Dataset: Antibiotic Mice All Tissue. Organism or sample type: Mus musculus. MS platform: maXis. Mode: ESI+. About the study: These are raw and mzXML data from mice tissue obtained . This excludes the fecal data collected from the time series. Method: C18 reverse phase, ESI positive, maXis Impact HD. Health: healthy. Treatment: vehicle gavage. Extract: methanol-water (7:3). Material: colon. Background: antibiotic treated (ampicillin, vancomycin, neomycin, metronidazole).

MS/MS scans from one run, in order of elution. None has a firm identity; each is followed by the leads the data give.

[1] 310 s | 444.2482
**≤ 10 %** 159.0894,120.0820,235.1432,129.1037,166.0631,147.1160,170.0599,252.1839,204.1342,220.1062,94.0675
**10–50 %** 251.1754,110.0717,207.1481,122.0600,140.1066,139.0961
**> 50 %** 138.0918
Fragments with one fitting formula: 147.1160 C11H15+, 140.1066 C8H14NO+, 122.0600 C7H8NO+.

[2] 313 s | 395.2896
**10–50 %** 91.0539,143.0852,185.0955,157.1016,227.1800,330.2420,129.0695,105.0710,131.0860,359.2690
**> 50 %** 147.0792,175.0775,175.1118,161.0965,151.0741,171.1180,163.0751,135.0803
Precursor loses 2 H2O to 359.2690. Fragments with one fitting formula: 143.0852 C11H11+, 135.0803 C9H11O+, 129.0695 C10H9+, 91.0539 C7H7+. Commonly read as 91.0539 (benzyl or tropylium), though other structures fit.

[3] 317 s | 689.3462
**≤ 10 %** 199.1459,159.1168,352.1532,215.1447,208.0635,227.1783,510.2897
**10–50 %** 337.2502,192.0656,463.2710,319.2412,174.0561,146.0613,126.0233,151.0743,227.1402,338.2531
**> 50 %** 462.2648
Ion formula probably C36H53N2O9S+. (p = 0.53).
Structure candidates for C36H52N2O9S [M+H]+, most likely first: CC(CCC(=O)NCCS(=O)(=O)O)C1CCC2C3C(O)CC4CC(OC(=O)CC5C(=O)Nc6ccccc65)CCC4(C)C3CC(O)C12C (in silico), p=0.16 | not listed, p=0.84
Peak assignments: 352.1532: C21H22NO4+ | 337.2502: C16H37N2O3S+ | 227.1783: C17H23+ | 208.0635: C7H14NO4S+ | 192.0656: C10H10NO3+ | 159.1168: C12H15+ | 151.0743: C9H11O2+

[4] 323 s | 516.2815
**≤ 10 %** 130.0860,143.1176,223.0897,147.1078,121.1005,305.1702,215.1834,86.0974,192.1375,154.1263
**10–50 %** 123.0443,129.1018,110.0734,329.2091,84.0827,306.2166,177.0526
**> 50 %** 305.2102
Ion formula probably C25H42NO10+. This scan alone may not settle the call. (p = 0.73).
Peak assignments: 305.2102: C19H29O3+ | 192.1375: C12H18NO+ | 123.0443: C7H7O2+ | 121.1005: C9H13+

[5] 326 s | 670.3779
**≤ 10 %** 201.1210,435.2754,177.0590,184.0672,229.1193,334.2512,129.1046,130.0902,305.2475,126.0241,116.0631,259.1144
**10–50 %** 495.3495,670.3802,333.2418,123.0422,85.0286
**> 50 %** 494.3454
Ion C34H56NO12+, likely [M+H]+ of C34H55NO12; structure open. (p = 0.84).
Structure candidates for C34H55NO12 [M+H]+, most likely first: C[N+](C)(C)CC(CC(=O)[O-])OC(=O)CCCCCCCCCCCCCCc1cc(O)cc(OC2OC(C(=O)O)C(O)C(O)C2O)c1 (in silico), p=0.22 | not listed, p=0.78
Peak assignments: 670.3802: C34H56NO12+ (precursor) | 494.3454: C28H48NO6+ | 334.2512: C24H32N+ | 333.2418: C21H33O3+ | 305.2475: C20H33O2+ | 85.0286: C4H5O2+

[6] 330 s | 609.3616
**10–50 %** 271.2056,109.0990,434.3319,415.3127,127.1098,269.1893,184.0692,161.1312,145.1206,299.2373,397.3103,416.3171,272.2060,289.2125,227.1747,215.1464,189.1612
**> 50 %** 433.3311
Ion formula probably C33H53O10+. This scan alone may not settle the call. Much of the strong signal is not assigned to this ion.

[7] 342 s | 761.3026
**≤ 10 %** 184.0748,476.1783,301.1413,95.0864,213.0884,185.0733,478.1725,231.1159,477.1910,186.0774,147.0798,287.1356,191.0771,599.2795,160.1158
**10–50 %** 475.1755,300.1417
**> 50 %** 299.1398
[M+H]+ of C39H44N4O12; a weak lead is Bilirubin glucuronide, C=CC1=C(C)C(=Cc2[nH]c(Cc3[nH]c(C=C4NC(=O)C(C)=C4C=C)c(C)c3CCC(=O)O)c(CCC(=O)OC3OC(C(=O)O)C(O)C(O)C3O)c2C)NC1=O or something close to it. Class: Tetrapyrroles and derivatives. (p = 0.52).
Structure candidates for C39H44N4O12 [M+H]+, most likely first: Bilirubin glucuronide, C=CC1=C(C)C(=Cc2[nH]c(Cc3[nH]c(C=C4NC(=O)C(C)=C4C=C)c(C)c3CCC(=O)O)c(CCC(=O)OC3OC(C(=O)O)C(O)C(O)C3O)c2C)NC1=O, p=0.23 | mono(glucosyluronic acid)bilirubin, C=CC1=C(C)C(=Cc2[nH]c(Cc3[nH]c(C=C4NC(=O)C(C)=C4C=C)c(C)c3CCC(=O)OC3OC(C(=O)O)C(O)C(O)C3O)c(CCC(=O)O)c2C)NC1=O, p=0.21 | C=CC1=C(C)C(=Cc2[nH]c(Cc3[nH]c(C=C4NC(=O)C(C)=C4C=C)c(C)c3CCC(=O)O)c(CCC(=O)OC3C(O)C(O)OC(C(=O)O)C3O)c2C)NC1=O, p=0.03 | C=CC1=C(C)C(=Cc2[nH]c(Cc3[nH]c(C=C4NC(=O)C(C)=C4C=C)c(C)c3CCC(=O)O)c(CCC(=O)OC3C(O)OC(C(=O)O)C(O)C3O)c2C)NC1=O, p=0.03 | not listed, p=0.50
Peak assignments: 299.1398: C20H17N3+• | 184.0748: C12H10NO+

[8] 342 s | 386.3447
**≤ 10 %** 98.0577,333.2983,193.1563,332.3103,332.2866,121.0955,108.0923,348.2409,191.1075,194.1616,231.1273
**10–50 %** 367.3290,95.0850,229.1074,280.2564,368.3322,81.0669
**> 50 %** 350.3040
Fragments with one fitting formula: 95.0850 C7H11+.

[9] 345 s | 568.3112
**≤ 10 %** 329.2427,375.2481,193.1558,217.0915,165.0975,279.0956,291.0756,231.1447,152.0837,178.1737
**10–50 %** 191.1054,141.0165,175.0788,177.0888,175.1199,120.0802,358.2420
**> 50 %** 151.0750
Ion C29H46NO10+, likely [M+NH4]+ of C29H42O10; structure open. This scan alone may not settle the call. (p = 0.75).
Peak assignments: 191.1054: C12H15O2+ | 151.0750: C9H11O2+

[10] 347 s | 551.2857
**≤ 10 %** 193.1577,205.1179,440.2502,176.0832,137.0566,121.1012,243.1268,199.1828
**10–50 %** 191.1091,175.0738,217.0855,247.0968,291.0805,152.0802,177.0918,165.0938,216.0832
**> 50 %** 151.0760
Ion formula probably C29H43O10+. This scan alone may not settle the call. (p = 0.89).
Peak assignments: 247.0968: C14H15O4+ | 217.0855: C13H13O3+ | 193.1577: C13H21O+ | 151.0760: C9H11O2+ | 121.1012: C9H13+

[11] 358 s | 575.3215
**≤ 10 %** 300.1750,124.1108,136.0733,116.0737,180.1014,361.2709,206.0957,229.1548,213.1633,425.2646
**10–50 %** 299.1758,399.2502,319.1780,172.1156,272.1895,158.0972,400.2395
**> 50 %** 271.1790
Ion formula probably C33H43N4O5+. (p = 0.59).
Structure candidates for C33H42N4O5 [M+H]+, most likely first: NC(Cc1ccccc1)C(=O)N1C(C(=O)N2CCCC2C(=O)NC(CC(=O)O)Cc2ccccc2)CC2CCCCC21, p=0.23 | O=C(CC(Cc1ccccc1)NC(=O)C1CC2CCCCC2N1)NC(Cc1ccccc1)C(=O)N1CCCC1C(=O)O, p=0.05 | not listed, p=0.72
Peak assignments: 400.2395: C28H32O2+• | 399.2502: C23H33N3O3+• | 319.1780: C18H25NO4+• | 300.1750: C22H22N+ | 299.1758: C18H23N2O2+ | 271.1790: C17H23N2O+ | 229.1548: C11H21N2O3+ | 213.1633: C16H21+ | 206.0957: C15H12N+ | 180.1014: C10H14NO2+

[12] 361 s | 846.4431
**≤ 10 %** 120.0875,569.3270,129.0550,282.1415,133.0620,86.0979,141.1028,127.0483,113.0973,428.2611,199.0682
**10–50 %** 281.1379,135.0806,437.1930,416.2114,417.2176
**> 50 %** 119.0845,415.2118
Ion formula probably C48H64NO12+. Another ion of the same compound would help confirm this. (p = 0.75).
Peak assignments: 569.3270: C37H45O5+ | 416.2114: C16H34NO11+ | 415.2118: C24H31O6+ | 281.1379: C15H21O5+ | 135.0806: C9H11O+ | 129.0550: C6H9O3+ | 119.0845: C9H11+

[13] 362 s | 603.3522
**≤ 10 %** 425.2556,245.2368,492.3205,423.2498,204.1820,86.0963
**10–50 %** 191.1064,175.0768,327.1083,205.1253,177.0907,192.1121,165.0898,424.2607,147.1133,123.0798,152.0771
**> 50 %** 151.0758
Ion formula probably C34H51O9+. (p = 0.82).
Peak assignments: 424.2607: C27H36O4+• | 191.1064: C12H15O2+ | 177.0907: C11H13O2+ | 165.0898: C10H13O2+ | 151.0758: C9H11O2+ | 123.0798: C8H11O+

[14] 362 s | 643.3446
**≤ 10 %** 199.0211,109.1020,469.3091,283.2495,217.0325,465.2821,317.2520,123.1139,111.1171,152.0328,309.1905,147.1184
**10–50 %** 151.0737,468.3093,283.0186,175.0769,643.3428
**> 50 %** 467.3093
Ion formula probably C34H52NaO10+. This scan alone may not settle the call.

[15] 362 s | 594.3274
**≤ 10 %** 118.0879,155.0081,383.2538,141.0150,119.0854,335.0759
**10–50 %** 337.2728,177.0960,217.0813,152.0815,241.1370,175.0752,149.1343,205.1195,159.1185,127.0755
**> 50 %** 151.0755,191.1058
Ion formula probably C31H48NO10+. Another ion of the same compound would help confirm this. (p = 0.75).
Peak assignments: 337.2728: C21H37O3+ | 335.0759: C16H15O8+ | 191.1058: C12H15O2+ | 175.0752: C11H11O2+ | 151.0755: C9H11O2+ | 127.0755: C7H11O2+ | 119.0854: C9H11+
